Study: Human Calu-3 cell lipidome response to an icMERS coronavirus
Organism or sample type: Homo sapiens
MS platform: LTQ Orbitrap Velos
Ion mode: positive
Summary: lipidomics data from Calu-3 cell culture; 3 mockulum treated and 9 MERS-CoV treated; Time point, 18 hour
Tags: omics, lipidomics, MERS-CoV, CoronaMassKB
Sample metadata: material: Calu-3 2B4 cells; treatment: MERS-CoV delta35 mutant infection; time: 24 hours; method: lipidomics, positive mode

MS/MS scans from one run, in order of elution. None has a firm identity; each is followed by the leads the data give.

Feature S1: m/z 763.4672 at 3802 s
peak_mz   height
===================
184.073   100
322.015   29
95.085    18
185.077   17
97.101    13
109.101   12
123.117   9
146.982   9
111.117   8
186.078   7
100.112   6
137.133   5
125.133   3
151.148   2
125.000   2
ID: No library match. Formula: undetermined. Small ions: 137.133 C10H17+, 123.117 C9H15+, 111.117 C8H15+, 109.101 C8H13+, 100.112 C6H14N+, 97.101 C7H13+, 95.085 C7H11+.

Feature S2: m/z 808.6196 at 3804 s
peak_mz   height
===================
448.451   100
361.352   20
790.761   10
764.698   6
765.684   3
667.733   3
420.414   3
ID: Ion formula C47H87NO7P+; adduct and structure open. A better scan would help confirm this. Confidence 0.97.
Peak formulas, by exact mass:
  448.451 = C30H58NO+

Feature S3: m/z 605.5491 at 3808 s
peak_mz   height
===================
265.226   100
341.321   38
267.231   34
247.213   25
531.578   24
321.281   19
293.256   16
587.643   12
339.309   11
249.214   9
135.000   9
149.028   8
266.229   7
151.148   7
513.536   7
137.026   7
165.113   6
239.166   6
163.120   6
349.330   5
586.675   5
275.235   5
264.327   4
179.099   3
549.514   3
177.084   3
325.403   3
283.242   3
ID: Ion formula C39H73O4+; adduct and structure open. A better scan would help confirm this.

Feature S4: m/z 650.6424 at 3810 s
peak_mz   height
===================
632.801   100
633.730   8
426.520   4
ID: Ion formula probably C42H84NO3+.

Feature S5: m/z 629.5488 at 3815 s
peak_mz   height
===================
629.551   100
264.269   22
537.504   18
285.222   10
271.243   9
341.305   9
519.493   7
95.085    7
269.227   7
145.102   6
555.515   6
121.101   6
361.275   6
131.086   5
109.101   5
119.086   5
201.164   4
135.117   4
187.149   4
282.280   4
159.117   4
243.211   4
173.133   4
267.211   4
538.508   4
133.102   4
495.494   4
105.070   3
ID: Ion formula probably C41H73O4+. Confidence 0.51.
Peak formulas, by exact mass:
  629.551 = C41H73O4+ precursor
  555.515 = C38H67O2+
  537.504 = C38H65O+
  519.493 = C38H63+
  495.494 = C36H63+
  361.275 = C23H37O3+
  341.305 = C21H41O3+
  285.222 = C20H29O+
  271.243 = C20H31+
  269.227 = C20H29+
  267.211 = C20H27+
  243.211 = C18H27+
  201.164 = C15H21+
  187.149 = C14H19+
  173.133 = C13H17+
  159.117 = C12H15+
  145.102 = C11H13+
  135.117 = C10H15+
  133.102 = C10H13+
  131.086 = C10H11+
  121.101 = C9H13+
  119.086 = C9H11+
  109.101 = C8H13+
  105.070 = C8H9+
  95.085 = C7H11+

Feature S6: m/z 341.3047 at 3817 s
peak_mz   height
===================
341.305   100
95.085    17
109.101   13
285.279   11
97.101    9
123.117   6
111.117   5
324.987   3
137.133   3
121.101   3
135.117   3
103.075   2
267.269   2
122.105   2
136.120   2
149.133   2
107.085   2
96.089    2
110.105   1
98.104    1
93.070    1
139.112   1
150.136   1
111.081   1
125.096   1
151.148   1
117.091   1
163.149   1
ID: Tentatively the lipid MG 18:0 (C21H42O4, [M+H-H2O]+). Confidence 0.55.
Peak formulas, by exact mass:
  341.305 = C21H41O3+ precursor
  285.279 = C18H37O2+
  267.269 = C18H35O+
  163.149 = C12H19+
  151.148 = C11H19+
  149.133 = C11H17+
  139.112 = C9H15O+
  137.133 = C10H17+
  135.117 = C10H15+
  125.096 = C8H13O+
  123.117 = C9H15+
  121.101 = C9H13+
  117.091 = C6H13O2+
  111.117 = C8H15+
  111.081 = C7H11O+
  109.101 = C8H13+
  107.085 = C8H11+
  103.075 = C5H11O2+
  97.101 = C7H13+
  95.085 = C7H11+
  93.070 = C7H9+

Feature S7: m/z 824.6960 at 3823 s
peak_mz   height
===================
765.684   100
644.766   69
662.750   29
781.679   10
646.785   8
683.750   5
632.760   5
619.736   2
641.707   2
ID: Probably HexCer 43:2;O2, C49H93NO8, as [M+H]+. A better scan would help confirm this. Confidence 0.80.

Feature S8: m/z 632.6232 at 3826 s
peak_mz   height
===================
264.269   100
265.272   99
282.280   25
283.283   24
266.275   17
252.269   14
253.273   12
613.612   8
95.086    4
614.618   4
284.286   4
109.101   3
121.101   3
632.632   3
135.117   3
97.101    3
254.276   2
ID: Ion formula probably C42H80NO2+. What was isolated is the M+2 isotope of that ion.
